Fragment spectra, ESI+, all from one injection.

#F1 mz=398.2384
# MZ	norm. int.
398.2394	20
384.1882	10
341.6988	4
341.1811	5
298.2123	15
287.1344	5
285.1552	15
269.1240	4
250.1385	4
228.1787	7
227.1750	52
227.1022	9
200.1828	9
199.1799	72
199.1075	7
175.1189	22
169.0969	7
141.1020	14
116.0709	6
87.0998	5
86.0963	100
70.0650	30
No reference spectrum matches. Formula: undetermined. Fragments with one fitting formula: 116.0709 C5H10NO2+, 86.0963 C5H12N+, 70.0650 C4H8N+. Observed at 254 s.

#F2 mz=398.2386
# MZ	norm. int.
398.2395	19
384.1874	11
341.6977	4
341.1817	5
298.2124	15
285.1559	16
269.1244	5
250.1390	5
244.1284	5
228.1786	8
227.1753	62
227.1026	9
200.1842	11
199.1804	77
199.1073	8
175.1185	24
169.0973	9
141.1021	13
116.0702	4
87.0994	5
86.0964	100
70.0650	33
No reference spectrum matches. Formula: undetermined. Fragments with one fitting formula: 86.0964 C5H12N+, 70.0650 C4H8N+. Observed at 255 s.

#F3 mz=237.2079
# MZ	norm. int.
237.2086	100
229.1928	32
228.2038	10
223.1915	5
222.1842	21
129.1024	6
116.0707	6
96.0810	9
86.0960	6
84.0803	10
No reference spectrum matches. Formula: undetermined. Fragments with one fitting formula: 96.0810 C6H10N+, 86.0960 C5H12N+, 84.0803 C5H10N+. Observed at 269 s.

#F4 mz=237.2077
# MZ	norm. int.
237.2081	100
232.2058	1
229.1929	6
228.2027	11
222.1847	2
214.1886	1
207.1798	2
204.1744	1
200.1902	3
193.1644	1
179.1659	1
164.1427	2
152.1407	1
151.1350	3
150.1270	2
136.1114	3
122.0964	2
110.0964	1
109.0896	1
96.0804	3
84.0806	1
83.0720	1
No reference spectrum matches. Formula: undetermined. Fragments with one fitting formula: 122.0964 C8H12N+, 110.0964 C7H12N+, 96.0804 C6H10N+, 84.0806 C5H10N+. Observed at 279 s.

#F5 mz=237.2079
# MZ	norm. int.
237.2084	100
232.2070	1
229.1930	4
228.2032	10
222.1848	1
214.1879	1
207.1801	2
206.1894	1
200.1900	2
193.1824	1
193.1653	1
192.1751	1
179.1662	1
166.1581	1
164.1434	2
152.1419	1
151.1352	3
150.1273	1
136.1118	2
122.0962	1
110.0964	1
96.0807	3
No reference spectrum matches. Formula: undetermined. Fragments with one fitting formula: 164.1434 C11H18N+, 150.1273 C10H16N+, 136.1118 C9H14N+, 122.0962 C8H12N+, 110.0964 C7H12N+, 96.0807 C6H10N+. Observed at 283 s.

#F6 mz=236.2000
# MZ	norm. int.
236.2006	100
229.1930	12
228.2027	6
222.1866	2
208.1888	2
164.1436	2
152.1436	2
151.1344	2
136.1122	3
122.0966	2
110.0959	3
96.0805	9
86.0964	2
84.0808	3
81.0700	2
Ion formula C15H26NO+; adduct and structure open. This scan alone may not settle the call. Estimated probability 0.92. Observed at 291 s.
Peaks: 81.0700 C6H9+; 84.0808 C5H10N+; 86.0964 C5H12N+; 96.0805 C6H10N+; 110.0959 C7H12N+; 122.0966 C8H12N+; 136.1122 C9H14N+; 152.1436 C10H18N+ (C5H8O lost); 164.1436 C11H18N+ (C4H8O lost); 222.1866 C14H24NO+ (CH2 lost); 236.2006 precursor

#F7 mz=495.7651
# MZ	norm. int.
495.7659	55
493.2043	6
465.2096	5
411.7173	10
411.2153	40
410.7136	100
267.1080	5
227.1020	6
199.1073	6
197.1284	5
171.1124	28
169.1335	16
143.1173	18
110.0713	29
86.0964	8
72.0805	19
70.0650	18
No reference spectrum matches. Formula: undetermined. Fragments with one fitting formula: 86.0964 C5H12N+, 72.0805 C4H10N+, 70.0650 C4H8N+. Observed at 291 s.

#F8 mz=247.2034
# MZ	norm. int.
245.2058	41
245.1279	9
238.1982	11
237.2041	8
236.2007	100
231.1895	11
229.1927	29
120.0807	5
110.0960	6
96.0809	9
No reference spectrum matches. Formula: undetermined. Mass differences fit H2O to 229.1927. Observed at 299 s.

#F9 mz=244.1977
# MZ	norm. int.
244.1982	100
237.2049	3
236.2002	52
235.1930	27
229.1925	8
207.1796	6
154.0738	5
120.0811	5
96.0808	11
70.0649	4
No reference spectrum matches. Formula: undetermined. Observed at 305 s.

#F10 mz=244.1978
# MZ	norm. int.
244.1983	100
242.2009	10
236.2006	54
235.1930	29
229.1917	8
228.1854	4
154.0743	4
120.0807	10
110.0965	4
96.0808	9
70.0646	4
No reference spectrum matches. Formula: undetermined. Observed at 307 s.

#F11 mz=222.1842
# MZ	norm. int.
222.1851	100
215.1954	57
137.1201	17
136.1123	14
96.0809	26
Best ion formula, uncertain: C14H24NO+. This scan alone may not settle the call. Observed at 310 s.

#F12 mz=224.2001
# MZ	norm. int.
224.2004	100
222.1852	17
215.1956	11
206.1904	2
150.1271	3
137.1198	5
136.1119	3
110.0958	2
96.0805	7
Best ion formula, uncertain: C14H26NO+. Observed at 310 s.

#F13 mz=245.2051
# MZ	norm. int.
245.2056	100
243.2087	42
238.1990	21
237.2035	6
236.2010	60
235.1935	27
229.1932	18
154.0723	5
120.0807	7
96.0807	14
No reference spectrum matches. Formula: undetermined. Observed at 310 s.

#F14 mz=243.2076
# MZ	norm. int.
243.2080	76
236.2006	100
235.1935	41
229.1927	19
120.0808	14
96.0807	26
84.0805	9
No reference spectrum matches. Formula: undetermined. Fragments with one fitting formula: 96.0807 C6H10N+, 84.0805 C5H10N+. Observed at 311 s.

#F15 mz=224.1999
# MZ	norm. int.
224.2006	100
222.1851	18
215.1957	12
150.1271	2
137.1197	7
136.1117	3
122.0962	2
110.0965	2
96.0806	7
Best ion formula, uncertain: C14H26NO+. Observed at 312 s.

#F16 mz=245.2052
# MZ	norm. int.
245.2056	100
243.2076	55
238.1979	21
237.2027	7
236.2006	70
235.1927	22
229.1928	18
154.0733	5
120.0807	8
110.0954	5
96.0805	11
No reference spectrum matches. Formula: undetermined. Observed at 312 s.

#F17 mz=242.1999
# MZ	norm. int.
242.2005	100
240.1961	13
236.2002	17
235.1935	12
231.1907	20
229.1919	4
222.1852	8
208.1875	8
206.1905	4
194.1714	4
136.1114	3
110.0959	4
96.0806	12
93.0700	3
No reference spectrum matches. Formula: undetermined. Observed at 312 s.

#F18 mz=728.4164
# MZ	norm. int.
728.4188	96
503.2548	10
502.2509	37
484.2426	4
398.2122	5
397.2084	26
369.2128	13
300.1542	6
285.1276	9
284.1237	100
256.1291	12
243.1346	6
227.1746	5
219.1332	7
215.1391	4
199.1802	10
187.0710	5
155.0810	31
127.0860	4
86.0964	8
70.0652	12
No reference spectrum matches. Formula: undetermined. Fragments with one fitting formula: 86.0964 C5H12N+, 70.0652 C4H8N+. Observed at 312 s.

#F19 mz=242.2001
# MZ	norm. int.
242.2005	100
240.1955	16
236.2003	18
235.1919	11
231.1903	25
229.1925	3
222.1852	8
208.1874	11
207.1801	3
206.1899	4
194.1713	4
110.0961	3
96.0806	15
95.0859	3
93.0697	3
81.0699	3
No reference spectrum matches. Formula: undetermined. Observed at 313 s.

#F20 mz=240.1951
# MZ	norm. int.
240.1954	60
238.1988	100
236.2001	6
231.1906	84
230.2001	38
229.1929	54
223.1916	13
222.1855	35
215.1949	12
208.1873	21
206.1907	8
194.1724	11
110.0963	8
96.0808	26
Best ion formula, uncertain: C14H26NO2+. Some main peaks are unassigned, so the spectrum may be mixed. Observed at 314 s.

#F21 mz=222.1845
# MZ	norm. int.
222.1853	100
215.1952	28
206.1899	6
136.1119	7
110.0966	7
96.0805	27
Ion C14H24NO+, likely [M+H]+ of C14H23NO; structure open. Estimated probability 0.85. Observed at 314 s.
Peaks: 96.0805 C6H10N+; 110.0966 C7H12N+; 136.1119 C9H14N+ (C5H10O lost); 222.1853 precursor
Chance of each structure for C14H23NO [M+H]+: C#CCN1CCCC2(CCOC(C)(C)C2)C1 18%; not listed 82%

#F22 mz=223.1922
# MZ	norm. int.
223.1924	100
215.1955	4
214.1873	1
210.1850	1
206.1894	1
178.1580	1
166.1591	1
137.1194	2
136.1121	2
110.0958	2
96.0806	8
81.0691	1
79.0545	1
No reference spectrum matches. Formula: undetermined. Fragments with one fitting formula: 166.1591 C11H20N+, 136.1121 C9H14N+, 96.0806 C6H10N+. Observed at 315 s.

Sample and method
Organism or sample type: Xestospongia (sponge)
Method: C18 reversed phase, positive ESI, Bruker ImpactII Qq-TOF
Setting: Solomon Islands
Material: frozen sponge tissue
Extract: dichloromethane-methanol (1:1)
Title: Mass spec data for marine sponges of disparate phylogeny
Tags: Marine sponge, Natural products
MassIVE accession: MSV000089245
